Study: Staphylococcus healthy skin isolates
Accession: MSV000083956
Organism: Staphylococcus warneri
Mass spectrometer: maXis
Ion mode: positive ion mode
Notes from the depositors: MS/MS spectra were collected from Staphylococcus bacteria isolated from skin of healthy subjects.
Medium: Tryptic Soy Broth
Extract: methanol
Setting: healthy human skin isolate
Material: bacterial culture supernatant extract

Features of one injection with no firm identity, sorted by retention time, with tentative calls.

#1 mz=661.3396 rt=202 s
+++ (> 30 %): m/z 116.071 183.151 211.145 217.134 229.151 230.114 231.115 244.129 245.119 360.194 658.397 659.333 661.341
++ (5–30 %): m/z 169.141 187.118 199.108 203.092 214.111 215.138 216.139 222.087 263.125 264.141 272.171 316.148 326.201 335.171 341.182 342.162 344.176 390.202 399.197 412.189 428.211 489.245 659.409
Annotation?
By mass alone: 116.071 C5H10NO2+. Formula: undetermined. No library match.

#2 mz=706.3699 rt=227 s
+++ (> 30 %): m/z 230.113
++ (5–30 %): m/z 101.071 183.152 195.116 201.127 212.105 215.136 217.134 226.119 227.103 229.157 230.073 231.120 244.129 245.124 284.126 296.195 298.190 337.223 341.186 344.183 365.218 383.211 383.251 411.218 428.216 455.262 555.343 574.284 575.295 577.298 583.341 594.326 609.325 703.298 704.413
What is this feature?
By mass alone: 101.071 C4H9N2O+. Formula: undetermined. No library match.

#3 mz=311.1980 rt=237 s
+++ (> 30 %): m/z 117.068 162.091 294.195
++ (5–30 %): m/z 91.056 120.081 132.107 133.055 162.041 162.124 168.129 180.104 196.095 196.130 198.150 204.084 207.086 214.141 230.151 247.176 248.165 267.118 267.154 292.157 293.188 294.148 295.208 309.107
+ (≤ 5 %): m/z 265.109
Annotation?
Mass differences fit H2O to 293.188. Candidate ion formulas, none certain: C16H27N2O4+ (56% of fragment height). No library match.

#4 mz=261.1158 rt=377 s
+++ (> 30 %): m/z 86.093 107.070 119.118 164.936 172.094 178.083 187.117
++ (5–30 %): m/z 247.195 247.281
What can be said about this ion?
Mass differences fit C2H2O3 to 187.117. Formula: undetermined. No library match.

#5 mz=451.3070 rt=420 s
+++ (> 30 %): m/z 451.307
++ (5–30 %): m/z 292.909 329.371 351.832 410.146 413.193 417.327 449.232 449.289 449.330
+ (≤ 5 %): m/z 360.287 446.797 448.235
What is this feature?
Ion formula probably C24H44NaO6+. Another ion of the same compound would help confirm this.

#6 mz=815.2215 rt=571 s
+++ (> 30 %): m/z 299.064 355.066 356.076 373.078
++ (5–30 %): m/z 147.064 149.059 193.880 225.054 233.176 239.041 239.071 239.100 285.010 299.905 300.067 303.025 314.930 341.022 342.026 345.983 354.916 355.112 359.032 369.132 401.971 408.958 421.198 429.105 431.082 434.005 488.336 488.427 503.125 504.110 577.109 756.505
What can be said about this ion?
Likely siloxane background ion. A better scan would help confirm this. Estimated probability 0.84.
